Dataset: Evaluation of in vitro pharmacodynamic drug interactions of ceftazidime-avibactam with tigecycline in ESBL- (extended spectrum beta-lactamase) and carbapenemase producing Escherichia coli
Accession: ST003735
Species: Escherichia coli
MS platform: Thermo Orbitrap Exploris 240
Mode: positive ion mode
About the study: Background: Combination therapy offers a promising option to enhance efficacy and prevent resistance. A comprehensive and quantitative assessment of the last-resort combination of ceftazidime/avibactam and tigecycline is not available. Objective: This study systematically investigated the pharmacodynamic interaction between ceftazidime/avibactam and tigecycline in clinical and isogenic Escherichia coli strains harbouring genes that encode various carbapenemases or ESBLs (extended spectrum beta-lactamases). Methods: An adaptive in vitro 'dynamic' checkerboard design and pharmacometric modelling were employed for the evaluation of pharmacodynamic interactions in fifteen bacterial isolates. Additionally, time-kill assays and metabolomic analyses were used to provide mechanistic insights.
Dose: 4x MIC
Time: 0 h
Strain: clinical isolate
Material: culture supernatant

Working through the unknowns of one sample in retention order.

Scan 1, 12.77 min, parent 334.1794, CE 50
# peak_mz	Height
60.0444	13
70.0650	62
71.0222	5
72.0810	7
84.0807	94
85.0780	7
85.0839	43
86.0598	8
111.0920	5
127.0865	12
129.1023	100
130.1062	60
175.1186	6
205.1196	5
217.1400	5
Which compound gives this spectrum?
Fragments with one fitting formula: 129.1023 C6H13N2O+, 127.0865 C6H11N2O+, 111.0920 C6H11N2+, 86.0598 C4H8NO+, 84.0807 C5H10N+, 72.0810 C4H10N+, 70.0650 C4H8N+, 60.0444 C2H6NO+. Often a marker: 84.0807 (lysine or pipecolate immonium), 70.0650 (proline immonium); isomers are possible. Ranked ion formulas (unconfirmed): C14H28N3O4S+, score 0.12. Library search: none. The spectrum may be mixed.

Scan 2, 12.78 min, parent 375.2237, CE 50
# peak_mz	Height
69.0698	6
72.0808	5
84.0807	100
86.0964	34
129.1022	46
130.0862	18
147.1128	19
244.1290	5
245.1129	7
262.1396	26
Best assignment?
C16H31N4O6+; most likely C16H30N4O6 as [M+H]+. No structure assigned. Confidence 1.00.
Peak assignments: m/z 262.1396 C10H20N3O5+ (C6H11NO lost); m/z 245.1129 C10H17N2O5+ (C6H14N2O lost); m/z 244.1290 C10H18N3O4+ (C6H13NO2 lost); m/z 147.1128 C6H15N2O2+; m/z 130.0862 C6H12NO2+; m/z 129.1022 C6H13N2O+; m/z 86.0964 C5H12N+; m/z 84.0807 C5H10N+; m/z 72.0808 C4H10N+; m/z 69.0698 C5H9+
Structure candidates for C16H30N4O6 [M+H]+, most likely first: isoleucylaspartyllysine, CCC(C)C(N)C(=O)NC(CC(=O)O)C(=O)NC(CCCCN)C(=O)O (24%); leucylaspartyllysine, CC(C)CC(N)C(=O)NC(CC(=O)O)C(=O)NC(CCCCN)C(=O)O (7%); something else (69%)

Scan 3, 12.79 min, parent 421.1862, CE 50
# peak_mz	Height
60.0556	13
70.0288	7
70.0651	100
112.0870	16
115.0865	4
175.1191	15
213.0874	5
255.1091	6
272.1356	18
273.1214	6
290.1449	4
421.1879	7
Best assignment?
Tentatively Arg-Asp-Met, CSCCC(NC(=O)C(CC(=O)O)NC(=O)C(N)CCCN=C(N)N)C(=O)O or a related isomer (C15H28N6O6S, [M+H]+). Class: Polypeptides. Confidence 0.58.
Peak assignments: m/z 421.1879 precursor; m/z 290.1449 C10H20N5O5+ (C5H9NOS lost); m/z 272.1356 C10H18N5O4+ (C5H11NO2S lost); m/z 255.1091 C10H15N4O4+ (C5H14N2O2S lost); m/z 175.1191 C6H15N4O2+; m/z 115.0865 C5H11N2O+; m/z 112.0870 C5H10N3+; m/z 70.0651 C4H8N+; m/z 70.0288 C3H4NO+
Structure candidates for C15H28N6O6S [M+H]+, most likely first: Arg-Asp-Met, CSCCC(NC(=O)C(CC(=O)O)NC(=O)C(N)CCCN=C(N)N)C(=O)O (58%); something else (42%)

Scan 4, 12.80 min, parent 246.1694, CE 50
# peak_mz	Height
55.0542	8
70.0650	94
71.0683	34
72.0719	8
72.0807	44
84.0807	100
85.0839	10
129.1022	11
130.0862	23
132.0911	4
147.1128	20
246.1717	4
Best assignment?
Best ion formula, uncertain: C12H24NO4+. Confidence 0.53. The spectrum may be mixed.
Peak assignments: m/z 246.1717 precursor; m/z 130.0862 C6H12NO2+ (C6H12O2 lost); m/z 84.0807 C5H10N+ (C7H14O4 lost); m/z 72.0807 C4H10N+ (C8H14O4 lost); m/z 70.0650 C4H8N+ (C8H16O4 lost); m/z 55.0542 C4H7+ (C8H17NO4 lost)

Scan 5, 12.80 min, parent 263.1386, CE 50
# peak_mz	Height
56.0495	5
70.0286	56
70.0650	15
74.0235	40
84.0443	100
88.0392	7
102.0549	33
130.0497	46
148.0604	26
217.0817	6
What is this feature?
Best ion formula, uncertain: C14H19N2O3+. This scan alone may not settle the call. Confidence 0.71. The spectrum may be mixed.
Peak assignments: m/z 130.0497 C5H8NO3+ (C9H11N lost); m/z 102.0549 C4H8NO2+ (C10H11NO lost); m/z 88.0392 C3H6NO2+ (C11H13NO lost); m/z 84.0443 C4H6NO+ (C10H13NO2 lost); m/z 74.0235 C2H4NO2+ (C12H15NO lost); m/z 70.0650 C4H8N+ (C10H11NO3 lost); m/z 70.0286 C3H4NO+ (C11H15NO2 lost); m/z 56.0495 C3H6N+

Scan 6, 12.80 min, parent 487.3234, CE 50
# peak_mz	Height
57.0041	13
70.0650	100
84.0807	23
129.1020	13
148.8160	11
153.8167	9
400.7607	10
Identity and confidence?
Best ion formula, uncertain: C22H43N6O6+. Confidence 0.58.
Peak assignments: m/z 129.1020 C6H13N2O+; m/z 84.0807 C5H10N+; m/z 70.0650 C4H8N+

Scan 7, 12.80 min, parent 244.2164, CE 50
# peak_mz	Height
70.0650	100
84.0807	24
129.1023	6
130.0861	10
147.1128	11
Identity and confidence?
No confident formula. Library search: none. The spectrum may be mixed.

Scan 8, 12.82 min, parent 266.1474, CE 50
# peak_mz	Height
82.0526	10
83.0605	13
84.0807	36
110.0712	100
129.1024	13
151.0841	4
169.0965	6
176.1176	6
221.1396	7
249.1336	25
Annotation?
C11H21N3NaO3+; most likely C11H21N3O3 as [M+Na]+. No structure assigned. Class: Carboxylic acids and derivatives. This ion alone may not settle the call. Confidence 0.84. The spectrum may be mixed.
Peak assignments: m/z 176.1176 C10H14N3+ (CH7NaO3 lost); m/z 169.0965 C8H13N2O2+ (C3H8NNaO lost); m/z 151.0841 C6H12N2NaO+ (C5H9NO2 lost); m/z 129.1024 C6H13N2O+ (C5H8NNaO2 lost); m/z 110.0712 C5H8N3+ (C6H13NaO3 lost); m/z 84.0807 C5H10N+ (C6H11N2NaO3 lost); m/z 83.0605 C4H7N2+ (C7H14NNaO3 lost)

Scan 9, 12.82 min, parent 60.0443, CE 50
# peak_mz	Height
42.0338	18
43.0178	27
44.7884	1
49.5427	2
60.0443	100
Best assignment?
The ion is C2H6NO+. Possibly formed in the source. Confidence 1.00.
Peak assignments: m/z 60.0443 precursor; m/z 43.0178 C2H3O+ (NH3 lost); m/z 42.0338 C2H4N+ (H2O lost)

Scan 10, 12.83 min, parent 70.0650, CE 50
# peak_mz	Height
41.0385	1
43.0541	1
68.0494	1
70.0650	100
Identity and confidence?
The ion is C4H8N+. Confidence 0.99.
Peak assignments: m/z 70.0650 precursor; m/z 43.0541 C3H7+ (HCN lost); m/z 41.0385 C3H5+ (CH3N lost)

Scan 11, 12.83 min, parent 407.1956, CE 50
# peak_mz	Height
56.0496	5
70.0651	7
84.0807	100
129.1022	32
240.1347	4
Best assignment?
Tentatively Lys-Glu-Met, CSCCC(NC(=O)C(CCC(=O)O)NC(=O)C(N)CCCCN)C(=O)O or a related isomer (C16H30N4O6S, [M+H]+). Class: Polypeptides. Confidence 0.63.
Peak assignments: m/z 240.1347 C11H18N3O3+ (C5H13NO3S lost); m/z 129.1022 C6H13N2O+; m/z 84.0807 C5H10N+; m/z 70.0651 C4H8N+; m/z 56.0496 C3H6N+
Structure candidates for C16H30N4O6S [M+H]+, most likely first: Lys-Glu-Met, CSCCC(NC(=O)C(CCC(=O)O)NC(=O)C(N)CCCCN)C(=O)O (63%); something else (37%)

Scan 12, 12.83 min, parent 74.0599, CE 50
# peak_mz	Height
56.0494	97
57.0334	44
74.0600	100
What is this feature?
C3H8NO+; most likely C3H7NO as [M+H]+. No structure assigned. Confidence 0.89.
Peak assignments: m/z 74.0600 precursor; m/z 57.0334 C3H5O+ (NH3 lost); m/z 56.0494 C3H6N+ (H2O lost)
Structure candidates for C3H7NO [M+H]+, most likely first: Aminoacetone, CC(=O)CN (39%); Propanamide, CCC(N)=O (9%); 2-aminoprop-2-en-1-ol, C=C(N)CO (3%); something else (49%)

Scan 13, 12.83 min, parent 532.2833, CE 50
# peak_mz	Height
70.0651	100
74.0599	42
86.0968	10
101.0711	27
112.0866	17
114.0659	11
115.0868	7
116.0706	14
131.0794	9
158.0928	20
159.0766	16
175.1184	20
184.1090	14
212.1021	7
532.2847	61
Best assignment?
Best ion formula, uncertain: C20H38N9O8+. Class: Polypeptides. Confidence 0.83.
Peak assignments: m/z 532.2847 precursor; m/z 212.1021 C9H14N3O3+; m/z 175.1184 C6H15N4O2+; m/z 159.0766 C6H11N2O3+; m/z 158.0928 C6H12N3O2+; m/z 116.0706 C5H10NO2+; m/z 115.0868 C5H11N2O+; m/z 114.0659 C4H8N3O+; m/z 112.0866 C5H10N3+; m/z 101.0711 C4H9N2O+; m/z 86.0968 C5H12N+; m/z 74.0599 C3H8NO+; m/z 70.0651 C4H8N+

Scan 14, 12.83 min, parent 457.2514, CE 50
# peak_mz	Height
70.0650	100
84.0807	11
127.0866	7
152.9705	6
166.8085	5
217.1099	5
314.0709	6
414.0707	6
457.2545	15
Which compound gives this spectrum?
Best ion formula, uncertain: C18H33N8O6+. Confidence 0.58.
Peak assignments: m/z 457.2545 precursor; m/z 127.0866 C6H11N2O+; m/z 84.0807 C5H10N+; m/z 70.0650 C4H8N+

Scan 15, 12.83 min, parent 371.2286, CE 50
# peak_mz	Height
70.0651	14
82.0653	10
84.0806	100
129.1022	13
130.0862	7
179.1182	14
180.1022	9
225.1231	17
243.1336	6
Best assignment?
Best ion formula, uncertain: C17H31N4O5+. Class: Carboxylic acids and derivatives. Confidence 0.89.
Peak assignments: m/z 243.1336 C11H19N2O4+ (C6H12N2O lost); m/z 225.1231 C11H17N2O3+ (C6H14N2O2 lost); m/z 180.1022 C10H14NO2+ (C7H17N3O3 lost); m/z 179.1182 C10H15N2O+ (C7H16N2O4 lost); m/z 130.0862 C6H12NO2+; m/z 129.1022 C6H13N2O+; m/z 84.0806 C5H10N+; m/z 82.0653 C5H8N+; m/z 70.0651 C4H8N+

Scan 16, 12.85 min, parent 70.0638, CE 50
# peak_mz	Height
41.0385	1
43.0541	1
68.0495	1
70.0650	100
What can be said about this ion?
Best ion formula, uncertain: C4H8N+. Confidence 0.88.
Peak assignments: m/z 70.0650 precursor; m/z 43.0541 C3H7+ (HCN lost); m/z 41.0385 C3H5+ (CH3N lost)

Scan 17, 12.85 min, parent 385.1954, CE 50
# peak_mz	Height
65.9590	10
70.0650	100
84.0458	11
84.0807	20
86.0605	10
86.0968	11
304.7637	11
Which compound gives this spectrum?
Fragments with one fitting formula: 86.0968 C5H12N+, 84.0807 C5H10N+, 70.0650 C4H8N+. Often a marker: 84.0807 (lysine or pipecolate immonium), 70.0650 (proline immonium); isomers are possible. Ranked ion formulas (unconfirmed): C18H29N2O7+, score 0.16. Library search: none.

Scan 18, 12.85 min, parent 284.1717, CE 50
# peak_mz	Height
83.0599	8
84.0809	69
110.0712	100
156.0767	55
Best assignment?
Likely lysylhistidine, NCCCCC(N)C(=O)NC(Cc1cnc[nH]1)C(=O)O or a close isomer (C12H21N5O3, [M+H]+). Class: Carboxylic acids and derivatives. Confidence 0.72.
Peak assignments: m/z 156.0767 C6H10N3O2+ (C6H12N2O lost); m/z 110.0712 C5H8N3+ (C7H14N2O3 lost); m/z 84.0809 C5H10N+; m/z 83.0599 C4H7N2+
Structure candidates for C12H21N5O3 [M+H]+, most likely first: lysylhistidine, NCCCCC(N)C(=O)NC(Cc1cnc[nH]1)C(=O)O (72%); something else (28%)

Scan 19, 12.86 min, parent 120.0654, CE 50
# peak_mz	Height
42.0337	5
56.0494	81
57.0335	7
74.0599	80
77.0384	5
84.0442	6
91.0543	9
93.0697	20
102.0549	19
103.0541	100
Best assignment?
The ion is C4H10NO3+. Class: Carboxylic acids and derivatives. Confidence 1.00.
Peak assignments: m/z 102.0549 C4H8NO2+ (H2O lost); m/z 84.0442 C4H6NO+ (2 H2O lost); m/z 74.0599 C3H8NO+ (CH2O2 lost); m/z 57.0335 C3H5O+ (CH5NO2 lost); m/z 56.0494 C3H6N+ (CH2O2 + H2O lost); m/z 42.0337 C2H4N+ (C2H6O3 lost)

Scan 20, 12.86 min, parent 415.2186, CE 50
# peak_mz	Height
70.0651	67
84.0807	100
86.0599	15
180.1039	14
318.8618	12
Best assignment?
Ranked ion formulas (unconfirmed): C18H31N4O7+, score 0.62. Top candidate: [M+H]+ of C18H30N4O7. If C18H31N4O7+: peaks explained: 86.0599 C4H8NO+, 84.0807 C5H10N+, 70.0651 C4H8N+. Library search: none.

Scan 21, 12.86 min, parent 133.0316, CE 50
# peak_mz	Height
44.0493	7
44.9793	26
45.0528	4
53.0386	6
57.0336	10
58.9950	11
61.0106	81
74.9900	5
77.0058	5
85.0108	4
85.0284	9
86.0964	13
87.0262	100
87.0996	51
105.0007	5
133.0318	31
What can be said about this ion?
Neutral losses: CH2O2 to 87.0262. Fragments with one fitting formula: 85.0284 C4H5O2+, 57.0336 C3H5O+, 53.0386 C4H5+. No confident formula. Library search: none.

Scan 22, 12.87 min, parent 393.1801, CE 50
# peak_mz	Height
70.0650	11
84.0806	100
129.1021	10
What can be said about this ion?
Tentatively Lys-Met-Asp, CSCCC(NC(=O)C(N)CCCCN)C(=O)NC(CC(=O)O)C(=O)O or a related isomer (C15H28N4O6S, [M+H]+). Confidence 0.51.
Peak assignments: m/z 129.1021 C6H13N2O+; m/z 84.0806 C5H10N+; m/z 70.0650 C4H8N+

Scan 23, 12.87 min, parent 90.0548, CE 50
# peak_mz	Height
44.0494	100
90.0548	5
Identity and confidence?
Tentatively Alanine, CC(N)C(=O)O (C3H7NO2, [M+H]+). Class: Carboxylic acids and derivatives. Confidence 0.51.
Peak assignments: m/z 90.0548 precursor; m/z 44.0494 C2H6N+ (CH2O2 lost)
Structure candidates for C3H7NO2 [M+H]+, most likely first: Alanine, CC(N)C(=O)O (51%); Sarcosine, CNCC(=O)O (13%); something else (36%)

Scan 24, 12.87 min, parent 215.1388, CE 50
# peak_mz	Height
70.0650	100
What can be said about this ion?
Likely H-Pro-Val-OH, CC(C)C(NC(=O)C1CCCN1)C(=O)O or a close isomer (C10H18N2O3, [M+H]+). Class: Carboxylic acids and derivatives. Confidence 0.78.
Peak assignments: m/z 70.0650 C4H8N+ (C6H11NO3 lost)
Structure candidates for C10H18N2O3 [M+H]+, most likely first: H-Pro-Val-OH, CC(C)C(NC(=O)C1CCCN1)C(=O)O (78%); something else (22%)

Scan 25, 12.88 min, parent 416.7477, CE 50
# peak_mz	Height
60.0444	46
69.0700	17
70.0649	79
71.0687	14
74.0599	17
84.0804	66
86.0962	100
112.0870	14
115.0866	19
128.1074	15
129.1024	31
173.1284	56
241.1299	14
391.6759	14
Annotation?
Fragments with one fitting formula: 173.1284 C8H17N2O2+, 129.1024 C6H13N2O+, 115.0866 C5H11N2O+, 112.0870 C5H10N3+, 86.0962 C5H12N+, 84.0804 C5H10N+, 74.0599 C3H8NO+, 70.0649 C4H8N+, 69.0700 C5H9+, 60.0444 C2H6NO+. Often a marker: 86.0962 (leucine or isoleucine immonium), 84.0804 (lysine or pipecolate immonium), 70.0649 (proline immonium); isomers are possible. No confident formula. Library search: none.
